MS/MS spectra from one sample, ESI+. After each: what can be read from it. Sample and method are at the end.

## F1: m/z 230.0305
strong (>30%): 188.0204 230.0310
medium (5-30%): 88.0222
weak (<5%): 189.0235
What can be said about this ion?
Ion formula probably C9H12NO2S2+. Estimated probability 0.53. RT 324 s.
Possible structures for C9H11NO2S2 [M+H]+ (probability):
CC(=O)C(C(C)=O)=C1SCC(=S)N1C (in silico): 13%
none of these: 87%
Fragment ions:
m/z 230.0310 C9H12NO2S2+ (precursor)
m/z 188.0204 C7H10NOS2+ (C2H2O lost)
m/z 88.0222 C3H6NS+

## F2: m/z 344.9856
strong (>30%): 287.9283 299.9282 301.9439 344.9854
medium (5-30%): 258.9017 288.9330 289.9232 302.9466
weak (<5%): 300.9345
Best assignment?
Likely inorganic or metal-containing ion. Estimated probability 0.80. RT 324 s.

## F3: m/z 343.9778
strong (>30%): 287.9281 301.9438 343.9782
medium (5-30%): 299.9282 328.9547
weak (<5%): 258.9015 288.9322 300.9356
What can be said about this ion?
Likely inorganic or metal-containing ion. Estimated probability 0.80. RT 324 s.

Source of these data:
Source given for the study: environmental samples
Method: hydroxyl derivatization
Project: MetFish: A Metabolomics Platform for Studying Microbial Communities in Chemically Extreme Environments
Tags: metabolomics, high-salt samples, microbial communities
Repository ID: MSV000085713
